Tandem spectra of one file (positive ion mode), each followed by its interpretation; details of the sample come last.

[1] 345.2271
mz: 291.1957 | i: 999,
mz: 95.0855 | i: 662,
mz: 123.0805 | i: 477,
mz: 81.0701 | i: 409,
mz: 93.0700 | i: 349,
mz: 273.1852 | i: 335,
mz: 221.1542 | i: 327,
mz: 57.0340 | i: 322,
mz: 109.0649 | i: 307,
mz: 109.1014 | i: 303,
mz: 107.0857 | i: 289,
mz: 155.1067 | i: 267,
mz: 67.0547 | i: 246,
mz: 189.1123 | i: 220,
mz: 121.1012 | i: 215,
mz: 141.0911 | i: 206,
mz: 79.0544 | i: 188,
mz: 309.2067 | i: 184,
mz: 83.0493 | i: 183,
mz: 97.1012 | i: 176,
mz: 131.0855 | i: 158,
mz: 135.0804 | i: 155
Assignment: Mass differences fit 2 H2O to 309.2067, 3 H2O to 291.1957. Small ions: 155.1067 C9H15O2+, 141.0911 C8H13O2+, 135.0804 C9H11O+, 131.0855 C10H11+, 123.0805 C8H11O+, 121.1012 C9H13+, 109.1014 C8H13+, 109.0649 C7H9O+, 107.0857 C8H11+, 97.1012 C7H13+, 95.0855 C7H11+, 93.0700 C7H9+, 83.0493 C5H7O+, 81.0701 C6H9+, 79.0544 C6H7+, 67.0547 C5H7+, 57.0340 C3H5O+. No formula scored well. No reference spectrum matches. RT = 8.6 min

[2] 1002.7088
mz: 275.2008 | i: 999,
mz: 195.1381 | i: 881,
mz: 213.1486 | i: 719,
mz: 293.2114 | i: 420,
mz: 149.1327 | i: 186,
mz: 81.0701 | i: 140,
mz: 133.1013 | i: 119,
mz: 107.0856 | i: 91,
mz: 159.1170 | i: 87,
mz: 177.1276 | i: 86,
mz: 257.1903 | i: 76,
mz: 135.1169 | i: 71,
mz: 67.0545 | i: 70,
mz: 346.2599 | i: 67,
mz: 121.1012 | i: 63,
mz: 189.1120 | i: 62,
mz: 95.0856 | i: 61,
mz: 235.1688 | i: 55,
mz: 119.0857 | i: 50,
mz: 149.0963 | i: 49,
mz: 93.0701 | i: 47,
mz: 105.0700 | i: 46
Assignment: Small ions: 159.1170 C12H15+, 149.1327 C11H17+, 135.1169 C10H15+, 133.1013 C10H13+, 121.1012 C9H13+, 119.0857 C9H11+, 107.0856 C8H11+, 95.0856 C7H11+, 81.0701 C6H9+, 67.0545 C5H7+. No formula scored well. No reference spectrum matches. RT = 8.8 min

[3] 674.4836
mz: 275.2007 | i: 999 | assignment: C18H27O2+,
mz: 195.1380 | i: 968 | assignment: C12H19O2+,
mz: 213.1485 | i: 655 | assignment: C12H21O3+,
mz: 293.2111 | i: 308 | assignment: C18H29O3+,
mz: 149.1326 | i: 265 | assignment: C11H17+,
mz: 81.0701 | i: 216 | assignment: C6H9+,
mz: 133.1012 | i: 180 | assignment: C10H13+,
mz: 107.0855 | i: 167 | assignment: C8H11+,
mz: 159.1169 | i: 155 | assignment: C12H15+,
mz: 93.0699 | i: 129 | assignment: C7H9+,
mz: 177.1274 | i: 120 | assignment: C12H17O+,
mz: 67.0546 | i: 112 | assignment: C5H7+,
mz: 257.1901 | i: 110 | assignment: C18H25O+,
mz: 135.1168 | i: 106 | assignment: C10H15+,
mz: 95.0855 | i: 102 | assignment: C7H11+,
mz: 149.0962 | i: 89 | assignment: C10H13O+,
mz: 125.0961 | i: 88 | assignment: C8H13O+,
mz: 121.1012 | i: 84 | assignment: C9H13+,
mz: 119.0855 | i: 82 | assignment: C9H11+,
mz: 189.1121 | i: 78 | assignment: C9H17O4+,
mz: 147.1168 | i: 76 | assignment: C11H15+,
mz: 69.0702 | i: 64 | assignment: C5H9+
Assignment: Ion C36H68NO10+, likely [M+NH4]+ of C36H64O10; structure open. RT = 8.7 min

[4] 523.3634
mz: 275.2008 | i: 999 | assignment: C18H27O2+,
mz: 81.0701 | i: 361 | assignment: C6H9+,
mz: 195.1380 | i: 283 | assignment: C12H19O2+,
mz: 133.1012 | i: 270 | assignment: C10H13+,
mz: 93.0700 | i: 244 | assignment: C7H9+,
mz: 119.0856 | i: 226 | assignment: C9H11+,
mz: 107.0856 | i: 225 | assignment: C8H11+,
mz: 159.1169 | i: 217 | assignment: C12H15+,
mz: 95.0856 | i: 214 | assignment: C7H11+,
mz: 67.0546 | i: 213 | assignment: C5H7+,
mz: 105.0699 | i: 210 | assignment: C8H9+,
mz: 293.2113 | i: 203 | assignment: C18H29O3+,
mz: 147.1169 | i: 200 | assignment: C11H15+,
mz: 149.0962 | i: 175 | assignment: C10H13O+,
mz: 145.1013 | i: 173 | assignment: C11H13+,
mz: 149.1326 | i: 173 | assignment: C11H17+,
mz: 121.1012 | i: 164 | assignment: C9H13+,
mz: 131.0856 | i: 163 | assignment: C10H11+,
mz: 91.0543 | i: 147 | assignment: C7H7+,
mz: 135.1168 | i: 133 | assignment: C10H15+,
mz: 79.0544 | i: 127 | assignment: C6H7+,
mz: 83.0857 | i: 125 | assignment: C6H11+
Assignment: Best ion formula, uncertain: C30H51O7+. RT = 8.8 min

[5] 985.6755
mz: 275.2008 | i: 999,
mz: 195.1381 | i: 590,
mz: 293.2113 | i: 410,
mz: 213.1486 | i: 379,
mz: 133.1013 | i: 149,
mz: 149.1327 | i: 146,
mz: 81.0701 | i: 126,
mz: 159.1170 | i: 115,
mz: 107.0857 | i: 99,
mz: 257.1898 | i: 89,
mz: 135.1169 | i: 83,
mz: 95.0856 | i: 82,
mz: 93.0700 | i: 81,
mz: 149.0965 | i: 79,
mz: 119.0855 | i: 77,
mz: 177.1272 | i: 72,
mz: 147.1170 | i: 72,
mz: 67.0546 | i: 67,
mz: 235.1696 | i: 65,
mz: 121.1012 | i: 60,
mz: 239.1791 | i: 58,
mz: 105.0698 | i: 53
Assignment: Small ions: 159.1170 C12H15+, 149.1327 C11H17+, 149.0965 C10H13O+, 147.1170 C11H15+, 135.1169 C10H15+, 133.1013 C10H13+, 121.1012 C9H13+, 119.0855 C9H11+, 107.0857 C8H11+, 105.0698 C8H9+, 95.0856 C7H11+, 93.0700 C7H9+, 81.0701 C6H9+, 67.0546 C5H7+. No formula scored well. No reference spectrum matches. RT = 8.8 min

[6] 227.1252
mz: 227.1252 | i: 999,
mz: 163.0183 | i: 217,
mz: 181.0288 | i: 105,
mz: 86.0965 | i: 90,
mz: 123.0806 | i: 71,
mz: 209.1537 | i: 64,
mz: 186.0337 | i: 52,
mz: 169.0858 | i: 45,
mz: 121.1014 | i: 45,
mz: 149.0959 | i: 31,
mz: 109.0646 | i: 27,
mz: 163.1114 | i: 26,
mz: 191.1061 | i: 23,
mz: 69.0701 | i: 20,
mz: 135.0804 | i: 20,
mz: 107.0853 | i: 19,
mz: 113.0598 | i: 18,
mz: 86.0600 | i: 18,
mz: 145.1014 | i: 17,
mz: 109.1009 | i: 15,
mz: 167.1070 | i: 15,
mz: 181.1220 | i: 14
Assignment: Small ions: 86.0965 C5H12N+, 69.0701 C5H9+. Commonly read as 86.0965 (leucine or isoleucine immonium), though other structures fit. No formula scored well. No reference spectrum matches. RT = 8.9 min

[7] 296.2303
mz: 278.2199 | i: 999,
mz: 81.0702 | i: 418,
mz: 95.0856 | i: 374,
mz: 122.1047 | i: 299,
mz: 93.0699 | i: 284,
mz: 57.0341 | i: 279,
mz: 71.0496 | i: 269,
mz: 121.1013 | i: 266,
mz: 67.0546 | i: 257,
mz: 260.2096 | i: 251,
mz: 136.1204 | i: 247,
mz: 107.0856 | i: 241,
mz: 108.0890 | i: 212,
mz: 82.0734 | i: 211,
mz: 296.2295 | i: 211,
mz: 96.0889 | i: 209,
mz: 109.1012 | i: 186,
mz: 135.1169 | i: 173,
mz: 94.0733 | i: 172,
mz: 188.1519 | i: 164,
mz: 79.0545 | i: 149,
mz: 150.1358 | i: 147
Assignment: The ion is C18H31O3+. What was isolated is the M+1 isotope of that ion. RT = 9.0 min

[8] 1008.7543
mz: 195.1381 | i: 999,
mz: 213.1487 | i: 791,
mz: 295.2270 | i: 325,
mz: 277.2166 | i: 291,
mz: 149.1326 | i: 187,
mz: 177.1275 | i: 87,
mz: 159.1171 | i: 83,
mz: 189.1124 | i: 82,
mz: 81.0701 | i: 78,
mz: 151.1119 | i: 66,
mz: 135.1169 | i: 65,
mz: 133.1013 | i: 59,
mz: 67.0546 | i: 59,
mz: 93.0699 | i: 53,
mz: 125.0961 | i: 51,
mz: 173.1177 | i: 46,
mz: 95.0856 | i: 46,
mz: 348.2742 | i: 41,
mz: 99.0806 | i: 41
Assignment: Small ions: 159.1171 C12H15+, 151.1119 C10H15O+, 149.1326 C11H17+, 135.1169 C10H15+, 133.1013 C10H13+, 125.0961 C8H13O+, 93.0699 C7H9+, 81.0701 C6H9+, 67.0546 C5H7+. No formula scored well. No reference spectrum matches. RT = 9.2 min

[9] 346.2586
mz: 195.1380 | i: 999,
mz: 275.2007 | i: 970 | assignment: C18H27O2+ loss of H9NO3,
mz: 81.0701 | i: 525 | assignment: C6H9+,
mz: 149.1326 | i: 436 | assignment: C11H17+ loss of C7H19NO5,
mz: 213.1485 | i: 333 | assignment: C12H21O3+ loss of C6H15NO2,
mz: 107.0855 | i: 329 | assignment: C8H11+,
mz: 133.1012 | i: 326 | assignment: C10H13+,
mz: 93.0699 | i: 273 | assignment: C7H9+,
mz: 159.1169 | i: 270 | assignment: C12H15+ loss of C6H21NO5,
mz: 67.0546 | i: 265 | assignment: C5H7+,
mz: 95.0856 | i: 231 | assignment: C7H11+,
mz: 135.1168 | i: 210 | assignment: C10H15+,
mz: 69.0702 | i: 171 | assignment: C5H9+,
mz: 121.1012 | i: 168 | assignment: C9H13+,
mz: 177.1274 | i: 162 | assignment: C12H17O+ loss of C6H19NO4,
mz: 105.0699 | i: 159 | assignment: C8H9+,
mz: 119.0856 | i: 156 | assignment: C9H11+,
mz: 125.0961 | i: 154 | assignment: C8H13O+,
mz: 147.1168 | i: 150 | assignment: C11H15+ loss of C7H21NO5,
mz: 79.0544 | i: 149 | assignment: C6H7+,
mz: 149.0963 | i: 147 | assignment: C10H13O+ loss of C8H23NO4,
mz: 83.0857 | i: 140 | assignment: C6H11+
Assignment: Ion C18H36NO5+, likely [M+NH4]+ of C18H32O5; structure open. RT = 8.7 min

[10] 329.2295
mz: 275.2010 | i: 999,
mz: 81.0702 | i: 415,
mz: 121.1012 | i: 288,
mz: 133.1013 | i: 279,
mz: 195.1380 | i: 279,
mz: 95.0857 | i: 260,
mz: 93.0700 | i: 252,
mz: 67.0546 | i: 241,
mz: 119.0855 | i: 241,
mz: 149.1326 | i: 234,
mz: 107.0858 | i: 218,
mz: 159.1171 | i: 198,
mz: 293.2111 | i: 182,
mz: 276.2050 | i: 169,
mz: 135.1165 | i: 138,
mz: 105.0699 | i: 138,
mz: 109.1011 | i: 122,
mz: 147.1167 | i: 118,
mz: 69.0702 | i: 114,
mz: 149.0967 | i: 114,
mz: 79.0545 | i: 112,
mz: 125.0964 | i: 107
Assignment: Small ions: 159.1171 C12H15+, 149.1326 C11H17+, 147.1167 C11H15+, 135.1165 C10H15+, 133.1013 C10H13+, 125.0964 C8H13O+, 121.1012 C9H13+, 119.0855 C9H11+, 109.1011 C8H13+, 107.0858 C8H11+, 105.0699 C8H9+, 95.0857 C7H11+, 93.0700 C7H9+, 81.0702 C6H9+, 79.0545 C6H7+, 69.0702 C5H9+, 67.0546 C5H7+. No formula scored well. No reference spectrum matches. RT = 8.8 min

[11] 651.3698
mz: 244.1295 | i: 999 | assignment: C10H18N3O4+,
mz: 70.0655 | i: 605 | assignment: C4H8N+,
mz: 147.0764 | i: 246 | assignment: C5H11N2O3+,
mz: 309.1814 | i: 132,
mz: 227.1035 | i: 54,
mz: 130.0504 | i: 42 | assignment: C5H8NO3+
Assignment: Best ion formula, uncertain: C31H51N6O9+. RT = 8.7 min

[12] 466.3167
mz: 76.0396 | i: 999 | assignment: C2H6NO2+,
mz: 430.2954 | i: 958 | assignment: C26H40NO4+ loss of 2 H2O,
mz: 337.2533 | i: 779 | assignment: C24H33O+ loss of C2H11NO5,
mz: 412.2871 | i: 473,
mz: 159.1173 | i: 401 | assignment: C12H15+,
mz: 319.2437 | i: 398,
mz: 355.2636 | i: 295 | assignment: C24H35O2+ loss of C2H9NO4,
mz: 161.1324 | i: 254 | assignment: C12H17+,
mz: 147.1169 | i: 195 | assignment: C11H15+,
mz: 158.0808 | i: 166 | assignment: C7H12NO3+,
mz: 185.1332 | i: 162 | assignment: C14H17+,
mz: 67.0545 | i: 159 | assignment: C5H7+,
mz: 199.1483 | i: 149 | assignment: C15H19+,
mz: 173.1331 | i: 146 | assignment: C13H17+,
mz: 213.1642 | i: 145 | assignment: C16H21+,
mz: 85.0649 | i: 133 | assignment: C5H9O+,
mz: 171.1172 | i: 117 | assignment: C13H15+,
mz: 175.1480 | i: 115 | assignment: C13H19+,
mz: 211.1494 | i: 113,
mz: 95.0855 | i: 111 | assignment: C7H11+,
mz: 136.0625 | i: 109,
mz: 69.0702 | i: 109 | assignment: C5H9+
Assignment: [M+H]+ of C26H43NO6; best candidate, uncertain: glycohyocholic acid, CC(CCC(=O)NCC(=O)O)C1CCC2C3C(O)C(O)C4CC(O)CCC4(C)C3CCC12C. RT = 9.1 min.
Possible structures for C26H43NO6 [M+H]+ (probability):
- glycohyocholic acid, CC(CCC(=O)NCC(=O)O)C1CCC2C3C(O)C(O)C4CC(O)CCC4(C)C3CCC12C (0.68)
- something else (0.32)

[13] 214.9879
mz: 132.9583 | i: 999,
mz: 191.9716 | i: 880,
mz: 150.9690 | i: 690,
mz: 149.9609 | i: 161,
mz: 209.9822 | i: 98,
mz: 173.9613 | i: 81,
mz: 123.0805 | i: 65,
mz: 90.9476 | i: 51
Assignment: Reads as inorganic or metal-containing ion. RT = 8.6 min

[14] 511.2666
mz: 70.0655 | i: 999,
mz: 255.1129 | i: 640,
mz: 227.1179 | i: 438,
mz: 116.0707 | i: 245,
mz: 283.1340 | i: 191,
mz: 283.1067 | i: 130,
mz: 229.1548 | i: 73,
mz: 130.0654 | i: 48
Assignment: Small ions: 116.0707 C5H10NO2+, 70.0655 C4H8N+. Commonly read as 70.0655 (proline immonium), though other structures fit. No formula scored well. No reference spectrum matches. RT = 8.6 min

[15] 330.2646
mz: 195.1382 | i: 999,
mz: 277.2165 | i: 642 | assignment: C18H29O2+ loss of 2 H2O + NH3,
mz: 149.1326 | i: 622 | assignment: C11H17+ loss of C7H19NO4,
mz: 81.0701 | i: 545 | assignment: C6H9+,
mz: 67.0547 | i: 364 | assignment: C5H7+,
mz: 213.1486 | i: 306 | assignment: C12H21O3+ loss of C6H15NO,
mz: 295.2266 | i: 293 | assignment: C18H31O3+ loss of H2O + NH3,
mz: 93.0700 | i: 268 | assignment: C7H9+,
mz: 71.0859 | i: 263 | assignment: C5H11+,
mz: 133.1013 | i: 254 | assignment: C10H13+ loss of C8H23NO4,
mz: 83.0858 | i: 247 | assignment: C6H11+,
mz: 159.1169 | i: 246 | assignment: C12H15+ loss of C6H21NO4,
mz: 135.1169 | i: 240 | assignment: C10H15+ loss of C8H21NO4,
mz: 95.0856 | i: 229 | assignment: C7H11+,
mz: 125.0965 | i: 220 | assignment: C8H13O+,
mz: 99.0807 | i: 201 | assignment: C6H11O+,
mz: 189.1124 | i: 197 | assignment: C9H17O4+ loss of C9H19N,
mz: 177.1278 | i: 194 | assignment: C12H17O+ loss of C6H19NO3,
mz: 107.0856 | i: 190 | assignment: C8H11+,
mz: 111.0807 | i: 180 | assignment: C7H11O+,
mz: 155.1068 | i: 176 | assignment: C9H15O2+ loss of C9H21NO2,
mz: 173.1179 | i: 160 | assignment: C9H17O3+ loss of C9H19NO
Assignment: Ion C18H36NO4+, likely [M+NH4]+ of C18H32O4; structure open. RT = 9.2 min

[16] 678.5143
mz: 195.1381 | i: 999 | assignment: C12H19O2+,
mz: 213.1487 | i: 750 | assignment: C12H21O3+,
mz: 277.2165 | i: 331 | assignment: C18H29O2+,
mz: 295.2270 | i: 318 | assignment: C18H31O3+,
mz: 149.1326 | i: 260 | assignment: C11H17+,
mz: 173.1175 | i: 179 | assignment: C9H17O3+,
mz: 81.0701 | i: 152 | assignment: C6H9+,
mz: 189.1123 | i: 124 | assignment: C9H17O4+,
mz: 155.1068 | i: 122 | assignment: C9H15O2+,
mz: 159.1170 | i: 122 | assignment: C12H15+,
mz: 135.1169 | i: 111 | assignment: C10H15+,
mz: 177.1275 | i: 102 | assignment: C12H17O+,
mz: 67.0546 | i: 100 | assignment: C5H7+,
mz: 93.0700 | i: 95 | assignment: C7H9+,
mz: 133.1012 | i: 91 | assignment: C10H13+,
mz: 151.1119 | i: 84 | assignment: C10H15O+,
mz: 125.0962 | i: 81 | assignment: C8H13O+,
mz: 83.0857 | i: 74 | assignment: C6H11+,
mz: 99.0805 | i: 70 | assignment: C6H11O+,
mz: 95.0856 | i: 69 | assignment: C7H11+,
mz: 107.0856 | i: 63 | assignment: C8H11+,
mz: 97.1012 | i: 59 | assignment: C7H13+
Assignment: Ion C36H72NO10+, likely [M+NH4]+ of C36H68O10; structure open. RT = 9.2 min

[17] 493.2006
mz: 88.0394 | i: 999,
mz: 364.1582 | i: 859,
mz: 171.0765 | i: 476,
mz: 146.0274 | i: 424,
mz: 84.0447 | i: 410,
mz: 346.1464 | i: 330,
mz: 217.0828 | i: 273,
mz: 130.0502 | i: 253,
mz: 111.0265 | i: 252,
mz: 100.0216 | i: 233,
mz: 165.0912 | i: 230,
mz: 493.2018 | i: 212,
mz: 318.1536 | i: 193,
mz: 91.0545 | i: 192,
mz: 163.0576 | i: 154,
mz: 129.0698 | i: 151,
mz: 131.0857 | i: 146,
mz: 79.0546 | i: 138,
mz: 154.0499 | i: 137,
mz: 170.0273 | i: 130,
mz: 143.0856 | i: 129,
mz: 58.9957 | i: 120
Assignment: Mass differences fit C5H7NO3 to 364.1582. Tentative formulas, best first: C24H33N2O7S+, score 0.52. If C24H33N2O7S+: peaks explained: 364.1582 C19H26NO4S+, 346.1464 C19H24NO3S+, 318.1536 C18H24NO2S+, 217.0828 C8H13N2O5+, 171.0765 C7H11N2O3+, 170.0273 C7H8NO2S+, 165.0912 C10H13O2+, 163.0576 C10H11S+, 154.0499 C7H8NO3+, 146.0274 C5H8NO2S+, 143.0856 C11H11+, 131.0857 C10H11+, 130.0502 C5H8NO3+, 129.0698 C10H9+, 111.0265 C6H7S+, 100.0216 C4H6NS+, 91.0545 C7H7+, 88.0394 C3H6NO2+, 84.0447 C4H6NO+, 79.0546 C6H7+, 58.9957 C2H3S+. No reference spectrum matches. RT = 8.9 min

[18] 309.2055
mz: 275.2010 | i: 999,
mz: 81.0701 | i: 484 | assignment: C6H9+,
mz: 293.2109 | i: 445,
mz: 107.0856 | i: 434 | assignment: C8H11+,
mz: 133.1014 | i: 318 | assignment: C10H13+ loss of C8H16O4,
mz: 95.0857 | i: 282 | assignment: C7H11+,
mz: 119.0856 | i: 264 | assignment: C9H11+ loss of C9H18O4,
mz: 93.0701 | i: 250 | assignment: C7H9+,
mz: 147.1167 | i: 245 | assignment: C11H15+ loss of C7H14O4,
mz: 105.0699 | i: 244 | assignment: C8H9+,
mz: 121.1014 | i: 239 | assignment: C9H13+ loss of C9H16O4,
mz: 67.0546 | i: 235 | assignment: C5H7+,
mz: 135.1168 | i: 202 | assignment: C10H15+ loss of C8H14O4,
mz: 109.1014 | i: 199 | assignment: C8H13+,
mz: 83.0857 | i: 196 | assignment: C6H11+,
mz: 125.0962 | i: 188 | assignment: C8H13O+ loss of C10H16O3,
mz: 79.0546 | i: 179 | assignment: C6H7+,
mz: 149.0961 | i: 177 | assignment: C10H13O+ loss of C8H16O3,
mz: 69.0703 | i: 173 | assignment: C5H9+,
mz: 91.0544 | i: 172 | assignment: C7H7+,
mz: 145.1015 | i: 163 | assignment: C11H13+ loss of C7H16O4,
mz: 159.1168 | i: 148 | assignment: C12H15+ loss of C6H14O4
Assignment: The ion is C18H29O4+. RT = 9.1 min

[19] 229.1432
mz: 229.1435 | i: 999 | assignment: C12H21O4+ precursor,
mz: 109.1013 | i: 632 | assignment: C8H13+ loss of C4H8O4,
mz: 147.1169 | i: 602 | assignment: C11H15+ loss of CH6O4,
mz: 67.0547 | i: 354 | assignment: C5H7+ loss of C7H14O4,
mz: 165.1274 | i: 269 | assignment: C11H17O+ loss of CH2O2 + H2O,
mz: 81.0700 | i: 204 | assignment: C6H9+ loss of C6H12O4,
mz: 119.0857 | i: 159 | assignment: C9H11+ loss of C3H10O4,
mz: 173.1177 | i: 149 | assignment: C9H17O3+ loss of C3H4O,
mz: 155.1068 | i: 146 | assignment: C9H15O2+ loss of C3H6O2,
mz: 175.1119 | i: 142 | assignment: C12H15O+ loss of 3 H2O,
mz: 123.1170 | i: 119 | assignment: C9H15+ loss of C3H6O4,
mz: 157.1012 | i: 118 | assignment: C12H13+ loss of H8O4,
mz: 105.0699 | i: 114 | assignment: C8H9+ loss of C4H12O4,
mz: 211.1329 | i: 101 | assignment: C12H19O3+ loss of H2O,
mz: 121.1014 | i: 75 | assignment: C9H13+ loss of C3H8O4,
mz: 91.0542 | i: 73 | assignment: C7H7+ loss of C5H14O4,
mz: 95.0858 | i: 61 | assignment: C7H11+ loss of C5H10O4,
mz: 57.0340 | i: 60 | assignment: C3H5O+ loss of C9H16O3,
mz: 193.1226 | i: 49 | assignment: C12H17O2+ loss of 2 H2O,
mz: 133.1012 | i: 47 | assignment: C10H13+ loss of C2H8O4,
mz: 181.0968 | i: 46,
mz: 137.0957 | i: 45 | assignment: C9H13O+ loss of C3H8O3
Assignment: Tentatively the lipid FA 12:2;O2 (C12H20O4, [M+H]+). RT = 8.6 min

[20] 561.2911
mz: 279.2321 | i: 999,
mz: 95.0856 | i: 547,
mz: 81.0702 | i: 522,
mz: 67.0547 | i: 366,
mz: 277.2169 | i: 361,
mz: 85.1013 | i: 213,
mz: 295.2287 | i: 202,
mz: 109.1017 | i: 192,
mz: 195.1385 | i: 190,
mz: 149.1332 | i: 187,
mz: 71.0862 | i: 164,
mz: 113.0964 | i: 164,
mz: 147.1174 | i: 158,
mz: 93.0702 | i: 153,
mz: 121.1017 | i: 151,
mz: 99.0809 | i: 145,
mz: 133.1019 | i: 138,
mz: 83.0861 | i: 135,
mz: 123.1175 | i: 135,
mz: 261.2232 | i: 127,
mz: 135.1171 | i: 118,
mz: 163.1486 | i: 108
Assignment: Small ions: 163.1486 C12H19+, 149.1332 C11H17+, 147.1174 C11H15+, 135.1171 C10H15+, 133.1019 C10H13+, 123.1175 C9H15+, 121.1017 C9H13+, 113.0964 C7H13O+, 109.1017 C8H13+, 99.0809 C6H11O+, 95.0856 C7H11+, 93.0702 C7H9+, 85.1013 C6H13+, 83.0861 C6H11+, 81.0702 C6H9+, 71.0862 C5H11+, 67.0547 C5H7+. No formula scored well. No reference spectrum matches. RT = 8.6 min

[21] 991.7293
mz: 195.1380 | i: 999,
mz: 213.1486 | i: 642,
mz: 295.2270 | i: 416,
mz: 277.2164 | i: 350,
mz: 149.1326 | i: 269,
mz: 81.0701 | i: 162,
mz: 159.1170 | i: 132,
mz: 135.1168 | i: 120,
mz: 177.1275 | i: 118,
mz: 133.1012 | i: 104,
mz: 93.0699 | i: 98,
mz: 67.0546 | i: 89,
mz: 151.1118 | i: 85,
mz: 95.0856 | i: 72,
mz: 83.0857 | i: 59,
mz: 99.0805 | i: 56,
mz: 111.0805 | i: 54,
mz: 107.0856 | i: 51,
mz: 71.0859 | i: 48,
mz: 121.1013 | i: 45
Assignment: Small ions: 159.1170 C12H15+, 151.1118 C10H15O+, 149.1326 C11H17+, 135.1168 C10H15+, 133.1012 C10H13+, 111.0805 C7H11O+, 107.0856 C8H11+, 99.0805 C6H11O+, 95.0856 C7H11+, 93.0699 C7H9+, 83.0857 C6H11+, 81.0701 C6H9+, 67.0546 C5H7+. No formula scored well. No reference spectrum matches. RT = 9.2 min

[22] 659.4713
mz: 277.2166 | i: 999 | assignment: C18H29O2+,
mz: 295.2272 | i: 443 | assignment: C18H31O3+,
mz: 115.0754 | i: 294 | assignment: C6H11O2+,
mz: 313.2384 | i: 188 | assignment: C18H33O4+,
mz: 121.1014 | i: 184 | assignment: C9H13+,
mz: 81.0702 | i: 174 | assignment: C6H9+,
mz: 135.1171 | i: 163 | assignment: C10H15+,
mz: 95.0855 | i: 162 | assignment: C7H11+,
mz: 97.0649 | i: 156 | assignment: C6H9O+,
mz: 69.0702 | i: 145 | assignment: C5H9+,
mz: 149.1326 | i: 143 | assignment: C11H17+,
mz: 173.1325 | i: 128 | assignment: C13H17+,
mz: 259.2064 | i: 123 | assignment: C18H27O+,
mz: 189.1638 | i: 113 | assignment: C14H21+,
mz: 109.1012 | i: 109 | assignment: C8H13+,
mz: 107.0854 | i: 105 | assignment: C8H11+,
mz: 71.0496 | i: 88 | assignment: C4H7O+,
mz: 331.2500 | i: 84,
mz: 241.1953 | i: 82 | assignment: C18H25+,
mz: 191.1431 | i: 80 | assignment: C13H19O+,
mz: 133.1013 | i: 77 | assignment: C10H13+,
mz: 67.0547 | i: 76 | assignment: C5H7+
Assignment: Best ion formula, uncertain: C34H68NaO10+. This ion alone may not settle the call. RT = 9.0 min

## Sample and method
Source given for the study: 818|Bacteroides thetaiotaomicron
Instrument: Q Exactive
Preparation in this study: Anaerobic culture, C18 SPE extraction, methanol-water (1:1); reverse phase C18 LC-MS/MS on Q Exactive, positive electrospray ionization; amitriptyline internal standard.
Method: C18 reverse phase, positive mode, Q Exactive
Treatment: Lettuce extract
Time: 0 h
Extract: C18 SPE, methanol-water (1:1)
Medium: PSB
Title: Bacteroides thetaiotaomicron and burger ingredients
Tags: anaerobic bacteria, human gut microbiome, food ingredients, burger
